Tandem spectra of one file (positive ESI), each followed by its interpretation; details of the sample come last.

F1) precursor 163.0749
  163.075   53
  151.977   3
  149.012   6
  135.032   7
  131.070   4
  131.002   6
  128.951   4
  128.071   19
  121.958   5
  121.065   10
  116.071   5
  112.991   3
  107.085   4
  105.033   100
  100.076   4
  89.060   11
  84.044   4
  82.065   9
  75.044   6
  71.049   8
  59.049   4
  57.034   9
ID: Best ion formula, uncertain: C10H11O2+. Observed at 0.8 min.
Chance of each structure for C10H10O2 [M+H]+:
Benzoylacetone, CC(=O)CC(=O)c1ccccc1 0.27
Allyl benzoate, C=CCOC(=O)c1ccccc1 0.14
5-ethoxy-2-benzofuran, CCOc1ccc2cocc2c1 0.12
none of these 0.47

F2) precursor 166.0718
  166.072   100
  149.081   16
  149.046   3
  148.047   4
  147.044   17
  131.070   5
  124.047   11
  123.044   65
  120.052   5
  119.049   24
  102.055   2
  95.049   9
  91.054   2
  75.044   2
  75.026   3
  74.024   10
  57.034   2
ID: Best ion formula, uncertain: C6H8N5O+. This spectrum alone may not be enough to confirm it. Observed at 1.0 min.

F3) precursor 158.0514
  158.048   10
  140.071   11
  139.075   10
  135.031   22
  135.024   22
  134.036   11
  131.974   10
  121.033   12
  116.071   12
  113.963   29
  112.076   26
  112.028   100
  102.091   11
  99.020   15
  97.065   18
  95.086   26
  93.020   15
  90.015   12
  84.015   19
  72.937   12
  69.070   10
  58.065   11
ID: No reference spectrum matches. Formula: undetermined. Low-mass fragments fit 112.076 C6H10NO+, 97.065 C6H9O+, 95.086 C7H11+. Observed at 0.8 min.

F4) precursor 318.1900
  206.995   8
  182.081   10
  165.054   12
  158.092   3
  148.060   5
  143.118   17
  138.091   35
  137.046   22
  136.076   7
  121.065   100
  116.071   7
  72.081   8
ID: Best ion formula, uncertain: C15H28NO6+. This spectrum alone may not be enough to confirm it. Observed at 1.0 min.

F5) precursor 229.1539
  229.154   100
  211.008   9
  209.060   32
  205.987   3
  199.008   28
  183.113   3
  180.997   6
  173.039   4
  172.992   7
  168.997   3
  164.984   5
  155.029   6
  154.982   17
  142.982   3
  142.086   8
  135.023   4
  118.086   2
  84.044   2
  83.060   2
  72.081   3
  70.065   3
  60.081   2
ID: Composition C11H21N2O3+; not identified further. This scan alone may not settle the call. Observed at 1.0 min.

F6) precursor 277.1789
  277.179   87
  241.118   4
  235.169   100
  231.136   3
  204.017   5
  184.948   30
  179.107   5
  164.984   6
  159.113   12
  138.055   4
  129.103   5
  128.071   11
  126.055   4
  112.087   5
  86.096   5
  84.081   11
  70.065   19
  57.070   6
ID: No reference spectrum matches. Formula: undetermined. Losses from the precursor: C2H2O to 235.169. Low-mass fragments fit 84.081 C5H10N+, 70.065 C4H8N+, 57.070 C4H9+. Possible markers: 70.065 (proline immonium). Observed at 1.1 min.

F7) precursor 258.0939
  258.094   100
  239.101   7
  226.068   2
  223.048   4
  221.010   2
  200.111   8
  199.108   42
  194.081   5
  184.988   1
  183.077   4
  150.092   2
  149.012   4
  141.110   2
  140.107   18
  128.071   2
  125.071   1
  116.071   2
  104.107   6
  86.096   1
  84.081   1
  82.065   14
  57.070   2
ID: Composition C9H17NNaO6+; not identified further. Another ion of the same compound would help confirm this. Observed at 0.8 min.

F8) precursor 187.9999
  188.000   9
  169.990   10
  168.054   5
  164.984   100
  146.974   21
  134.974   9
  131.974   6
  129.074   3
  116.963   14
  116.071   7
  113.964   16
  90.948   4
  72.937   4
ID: Reads as inorganic or metal-containing ion. Observed at 1.1 min.

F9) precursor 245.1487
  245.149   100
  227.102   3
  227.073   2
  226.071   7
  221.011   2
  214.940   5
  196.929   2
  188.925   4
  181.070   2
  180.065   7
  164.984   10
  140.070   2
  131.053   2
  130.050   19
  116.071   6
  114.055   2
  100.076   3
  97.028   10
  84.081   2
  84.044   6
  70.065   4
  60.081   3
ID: Best ion formula, uncertain: C11H21N2O4+. Another ion of the same compound would help confirm this. Observed at 0.9 min.

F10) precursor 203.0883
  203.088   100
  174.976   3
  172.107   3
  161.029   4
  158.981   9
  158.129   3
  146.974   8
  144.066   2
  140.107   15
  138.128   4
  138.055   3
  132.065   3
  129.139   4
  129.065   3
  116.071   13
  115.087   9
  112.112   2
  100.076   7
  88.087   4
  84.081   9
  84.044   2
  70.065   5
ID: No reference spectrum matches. Formula: undetermined. Low-mass fragments fit 129.065 C5H9N2O2+, 100.076 C5H10NO+, 88.087 C3H10N3+. Observed at 0.8 min.

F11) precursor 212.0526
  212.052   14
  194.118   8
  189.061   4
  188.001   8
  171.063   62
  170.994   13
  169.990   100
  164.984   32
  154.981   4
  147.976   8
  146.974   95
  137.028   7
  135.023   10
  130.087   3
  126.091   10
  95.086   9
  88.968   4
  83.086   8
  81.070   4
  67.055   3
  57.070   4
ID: Best ion formula, uncertain: C7H11NNaO5+. Another ion of the same compound would help confirm this. Some main peaks are unassigned, so the spectrum may be mixed. Observed at 1.1 min.

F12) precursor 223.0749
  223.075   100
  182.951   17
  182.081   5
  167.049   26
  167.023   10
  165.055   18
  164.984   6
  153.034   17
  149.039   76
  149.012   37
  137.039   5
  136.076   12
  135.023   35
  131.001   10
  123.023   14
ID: Best ion formula, uncertain: C10H16NaO2S+. Another ion of the same compound would help confirm this. Observed at 1.0 min.

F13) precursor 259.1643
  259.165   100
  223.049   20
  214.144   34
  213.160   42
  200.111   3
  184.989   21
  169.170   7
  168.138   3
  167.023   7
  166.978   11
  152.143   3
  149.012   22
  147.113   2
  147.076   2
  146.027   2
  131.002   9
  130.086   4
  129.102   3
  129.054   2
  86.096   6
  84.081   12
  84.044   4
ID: Likely formula C12H22N2O4 ([M+H]+, ion C12H23N2O4+). Likely class: Carboxylic acids and derivatives. Observed at 0.8 min.

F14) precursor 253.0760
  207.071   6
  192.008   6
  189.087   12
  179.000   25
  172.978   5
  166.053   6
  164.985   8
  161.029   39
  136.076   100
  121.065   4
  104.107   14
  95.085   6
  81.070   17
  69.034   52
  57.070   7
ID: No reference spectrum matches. Formula: undetermined. Low-mass fragments fit 136.076 C8H10NO+, 81.070 C6H9+, 69.034 C4H5O+. Possible markers: 136.076 (tyrosine immonium). Observed at 1.1 min.

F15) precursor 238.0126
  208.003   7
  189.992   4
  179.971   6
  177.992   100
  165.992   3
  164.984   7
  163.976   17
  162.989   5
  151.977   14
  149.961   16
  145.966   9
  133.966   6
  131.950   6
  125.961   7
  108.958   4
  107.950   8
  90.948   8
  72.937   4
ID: Reads as inorganic or metal-containing ion. Observed at 1.0 min.

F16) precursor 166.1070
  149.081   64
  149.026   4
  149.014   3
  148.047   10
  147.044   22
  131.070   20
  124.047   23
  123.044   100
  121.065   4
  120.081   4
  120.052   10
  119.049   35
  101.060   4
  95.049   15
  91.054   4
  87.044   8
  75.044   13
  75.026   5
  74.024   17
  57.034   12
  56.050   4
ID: Likely formula C6H12O4 ([M+NH4]+, ion C6H16NO4+). Observed at 1.0 min.

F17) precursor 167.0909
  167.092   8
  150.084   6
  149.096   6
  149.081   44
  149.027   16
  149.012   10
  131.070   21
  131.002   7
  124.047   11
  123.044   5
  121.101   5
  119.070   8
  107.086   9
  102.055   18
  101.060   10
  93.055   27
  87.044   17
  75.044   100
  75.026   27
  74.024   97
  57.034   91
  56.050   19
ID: Likely Diglycerol, OCC(O)COCC(O)CO (C6H14O5, [M+H]+). Likely class: Glycerolipids. Observed at 0.9 min.
Chance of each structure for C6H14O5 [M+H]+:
Diglycerol, OCC(O)COCC(O)CO 0.73
none of these 0.27

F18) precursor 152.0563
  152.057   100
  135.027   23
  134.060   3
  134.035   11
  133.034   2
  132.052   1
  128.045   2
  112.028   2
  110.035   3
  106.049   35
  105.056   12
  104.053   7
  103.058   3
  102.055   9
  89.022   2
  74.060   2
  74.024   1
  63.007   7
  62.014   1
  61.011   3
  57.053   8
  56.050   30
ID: Composition C5H6N5O+; not identified further. Observed at 0.9 min.

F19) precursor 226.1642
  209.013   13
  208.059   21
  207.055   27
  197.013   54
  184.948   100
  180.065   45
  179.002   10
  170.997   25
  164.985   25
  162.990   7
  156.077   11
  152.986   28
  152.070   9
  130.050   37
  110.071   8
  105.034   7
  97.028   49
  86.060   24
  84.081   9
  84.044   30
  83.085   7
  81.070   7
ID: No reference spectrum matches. Formula: undetermined. Low-mass fragments fit 84.081 C5H10N+, 81.070 C6H9+. Observed at 1.0 min.

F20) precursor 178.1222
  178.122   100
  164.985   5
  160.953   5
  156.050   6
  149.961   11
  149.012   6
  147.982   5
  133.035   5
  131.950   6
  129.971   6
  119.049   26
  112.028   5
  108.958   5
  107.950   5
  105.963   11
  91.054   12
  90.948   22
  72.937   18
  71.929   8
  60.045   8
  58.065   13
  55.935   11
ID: Best ion formula, uncertain: C11H16NO+. Observed at 0.9 min.

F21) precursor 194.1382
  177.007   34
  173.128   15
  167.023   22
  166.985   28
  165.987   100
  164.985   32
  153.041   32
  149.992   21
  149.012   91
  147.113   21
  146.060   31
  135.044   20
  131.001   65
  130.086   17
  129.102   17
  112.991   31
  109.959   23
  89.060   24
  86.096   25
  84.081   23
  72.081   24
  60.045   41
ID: Best ion formula, uncertain: C8H20NO4+. This scan alone may not settle the call. Some main peaks are unassigned, so the spectrum may be mixed. Observed at 1.0 min.

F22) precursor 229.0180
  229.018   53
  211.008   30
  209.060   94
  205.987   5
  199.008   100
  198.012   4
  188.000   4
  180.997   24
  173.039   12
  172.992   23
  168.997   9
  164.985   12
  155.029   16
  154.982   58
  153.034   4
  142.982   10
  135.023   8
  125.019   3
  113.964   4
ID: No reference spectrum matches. Formula: undetermined. Losses from the precursor: H2O to 211.008, CH2O to 199.008. Observed at 0.8 min.

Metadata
Organism: Panthera tigris
Mass spectrometer: Q Exactive
Method: LC-MS/MS, Q Exactive, DDA
Material: feces
Extract: 50% methanol
Dataset: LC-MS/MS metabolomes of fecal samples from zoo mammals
Keywords: Feces
MassIVE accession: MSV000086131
